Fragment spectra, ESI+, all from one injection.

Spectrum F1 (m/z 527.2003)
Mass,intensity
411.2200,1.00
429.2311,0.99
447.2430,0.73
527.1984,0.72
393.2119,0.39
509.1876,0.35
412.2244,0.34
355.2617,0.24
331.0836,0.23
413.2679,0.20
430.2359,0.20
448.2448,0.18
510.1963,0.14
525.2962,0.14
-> Precursor loses SO3 to 447.2430. Candidate ion formulas, none certain: C23H35N4O6S2+ (82% of fragment height). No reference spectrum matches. It comes off at 5.2 min.

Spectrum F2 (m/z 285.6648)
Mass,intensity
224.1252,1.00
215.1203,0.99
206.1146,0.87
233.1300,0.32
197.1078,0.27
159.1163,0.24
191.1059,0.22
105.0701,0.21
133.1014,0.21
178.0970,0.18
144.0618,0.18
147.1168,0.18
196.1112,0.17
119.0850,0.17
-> No confident formula. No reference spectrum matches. It comes off at 5.3 min.

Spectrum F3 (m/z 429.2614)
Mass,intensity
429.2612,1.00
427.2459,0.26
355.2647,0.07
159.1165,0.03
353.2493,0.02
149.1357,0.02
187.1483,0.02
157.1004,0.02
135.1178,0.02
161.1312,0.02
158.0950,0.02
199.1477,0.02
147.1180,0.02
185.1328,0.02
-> The ion is C24H38NaO5+. It comes off at 5.4 min.

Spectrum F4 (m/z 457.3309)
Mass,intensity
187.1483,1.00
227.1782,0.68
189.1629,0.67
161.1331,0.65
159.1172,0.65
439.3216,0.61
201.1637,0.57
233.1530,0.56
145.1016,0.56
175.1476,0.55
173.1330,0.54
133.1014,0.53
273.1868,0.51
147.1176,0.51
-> Likely formula C29H44O4 ([M+H]+, ion C29H45O4+). Confidence 0.86. It comes off at 5.7 min.
Peaks:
439.3216: C29H43O3+ (H2O lost)
233.1530: C15H21O2+
201.1637: C15H21+
187.1483: C14H19+
175.1476: C13H19+
173.1330: C13H17+
161.1331: C12H17+
159.1172: C12H15+
147.1176: C11H15+
145.1016: C11H13+
133.1014: C10H13+
Candidates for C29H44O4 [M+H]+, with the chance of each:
0.17 30-Norhederagenin, C=C1CCC2(C(=O)O)CCC3(C)C(=CCC4C5(C)CCC(O)C(C)(CO)C5CCC43C)C2C1
0.83 other

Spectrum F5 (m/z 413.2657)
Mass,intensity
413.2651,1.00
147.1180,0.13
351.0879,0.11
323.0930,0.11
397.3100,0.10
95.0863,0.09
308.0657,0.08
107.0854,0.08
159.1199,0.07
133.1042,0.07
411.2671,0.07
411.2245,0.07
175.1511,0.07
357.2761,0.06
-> Ion formula probably C24H38NaO4+. It comes off at 5.9 min.

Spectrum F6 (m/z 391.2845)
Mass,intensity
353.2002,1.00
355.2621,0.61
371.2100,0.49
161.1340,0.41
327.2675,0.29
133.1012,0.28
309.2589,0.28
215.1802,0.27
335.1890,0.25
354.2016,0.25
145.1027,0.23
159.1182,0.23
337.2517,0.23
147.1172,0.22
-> Ion formula probably C24H39O4+. It comes off at 6.0 min.

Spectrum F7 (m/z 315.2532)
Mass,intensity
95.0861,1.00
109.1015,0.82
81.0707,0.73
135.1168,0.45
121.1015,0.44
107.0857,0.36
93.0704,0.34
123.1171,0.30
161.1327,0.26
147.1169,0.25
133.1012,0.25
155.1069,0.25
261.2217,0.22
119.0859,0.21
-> Likely formula C18H34O4 ([M+H]+, ion C18H35O4+). Confidence 0.90. It comes off at 6.0 min.
Peaks:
261.2217: C18H29O+ (3 H2O lost)
161.1327: C12H17+ (C6H18O4 lost)
155.1069: C9H15O2+ (C9H20O2 lost)
147.1169: C11H15+ (C7H20O4 lost)
135.1168: C10H15+ (C8H20O4 lost)
133.1012: C10H13+ (C8H22O4 lost)
123.1171: C9H15+ (C9H20O4 lost)
121.1015: C9H13+ (C9H22O4 lost)
119.0859: C9H11+ (C9H24O4 lost)
109.1015: C8H13+
107.0857: C8H11+
95.0861: C7H11+
93.0704: C7H9+
81.0707: C6H9+
Candidates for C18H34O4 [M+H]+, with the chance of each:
0.11 18-hydroxy-(9,10)-epoxy-octadecanoate, O=C(O)CCCCCCCC1OC1CCCCCCCCO
0.89 other

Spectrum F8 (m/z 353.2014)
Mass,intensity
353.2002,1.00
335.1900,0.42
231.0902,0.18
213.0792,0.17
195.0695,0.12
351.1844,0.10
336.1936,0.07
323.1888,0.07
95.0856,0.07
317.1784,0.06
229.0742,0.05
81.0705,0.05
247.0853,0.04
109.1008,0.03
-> Low-mass fragments fit 109.1008 C8H13+, 95.0856 C7H11+, 81.0705 C6H9+. No confident formula. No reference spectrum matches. It comes off at 6.0 min.

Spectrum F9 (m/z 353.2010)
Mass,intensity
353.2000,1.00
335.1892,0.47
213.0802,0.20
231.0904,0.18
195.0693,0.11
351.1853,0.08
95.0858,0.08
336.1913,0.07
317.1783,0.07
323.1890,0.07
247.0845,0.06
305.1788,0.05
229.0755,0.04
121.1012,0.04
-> Low-mass fragments fit 121.1012 C9H13+, 95.0858 C7H11+. Candidate ion formulas, none certain: C17H29N4O2S+ (68% of fragment height). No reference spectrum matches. It comes off at 6.0 min.

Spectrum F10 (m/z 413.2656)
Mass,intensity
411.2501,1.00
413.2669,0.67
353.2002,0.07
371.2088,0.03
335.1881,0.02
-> Ion formula probably C24H38NaO4+. A better scan would help confirm this. It comes off at 6.1 min.

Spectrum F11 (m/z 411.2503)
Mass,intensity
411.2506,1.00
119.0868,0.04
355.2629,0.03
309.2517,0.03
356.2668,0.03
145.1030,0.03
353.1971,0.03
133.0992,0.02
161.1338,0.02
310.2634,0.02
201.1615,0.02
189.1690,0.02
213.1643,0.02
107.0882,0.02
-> Likely formula C24H36O4 ([M+Na]+, ion C24H36NaO4+). It comes off at 6.2 min.

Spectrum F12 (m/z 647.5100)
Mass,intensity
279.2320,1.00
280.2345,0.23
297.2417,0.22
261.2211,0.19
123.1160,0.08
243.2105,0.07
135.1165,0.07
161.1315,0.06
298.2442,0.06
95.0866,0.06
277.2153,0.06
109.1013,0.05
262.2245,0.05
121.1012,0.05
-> Ion formula probably C36H71O9+. Confidence 0.57. It comes off at 6.5 min.
Peaks:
297.2417: C18H33O3+
279.2320: C18H31O2+
261.2211: C18H29O+
243.2105: C18H27+
135.1165: C10H15+
121.1012: C9H13+
109.1013: C8H13+
95.0866: C7H11+

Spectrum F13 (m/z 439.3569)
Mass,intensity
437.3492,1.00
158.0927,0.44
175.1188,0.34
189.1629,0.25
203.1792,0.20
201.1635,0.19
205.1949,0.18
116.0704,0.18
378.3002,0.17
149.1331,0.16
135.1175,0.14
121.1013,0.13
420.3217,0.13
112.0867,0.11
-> The ion is C30H47O2+. Much of the strong signal is not assigned to this ion. It comes off at 6.5 min.

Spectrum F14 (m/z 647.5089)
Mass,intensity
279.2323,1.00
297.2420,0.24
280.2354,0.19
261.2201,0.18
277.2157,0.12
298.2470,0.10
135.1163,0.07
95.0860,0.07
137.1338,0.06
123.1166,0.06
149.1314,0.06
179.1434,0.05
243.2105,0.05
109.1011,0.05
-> Ion formula probably C36H71O9+. Confidence 0.57. It comes off at 6.5 min.
Peaks:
297.2420: C18H33O3+
279.2323: C18H31O2+
277.2157: C18H29O2+
243.2105: C18H27+
179.1434: C12H19O+
135.1163: C10H15+
123.1166: C9H15+
109.1011: C8H13+
95.0860: C7H11+

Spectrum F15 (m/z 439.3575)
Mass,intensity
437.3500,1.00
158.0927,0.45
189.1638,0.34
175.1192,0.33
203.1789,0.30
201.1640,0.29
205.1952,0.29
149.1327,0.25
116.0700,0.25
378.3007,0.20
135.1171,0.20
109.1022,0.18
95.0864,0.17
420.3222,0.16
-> The ion is C30H47O2+. It comes off at 6.5 min.

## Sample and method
Sample origin: Mus musculus
Acquired on: maXis
Preparation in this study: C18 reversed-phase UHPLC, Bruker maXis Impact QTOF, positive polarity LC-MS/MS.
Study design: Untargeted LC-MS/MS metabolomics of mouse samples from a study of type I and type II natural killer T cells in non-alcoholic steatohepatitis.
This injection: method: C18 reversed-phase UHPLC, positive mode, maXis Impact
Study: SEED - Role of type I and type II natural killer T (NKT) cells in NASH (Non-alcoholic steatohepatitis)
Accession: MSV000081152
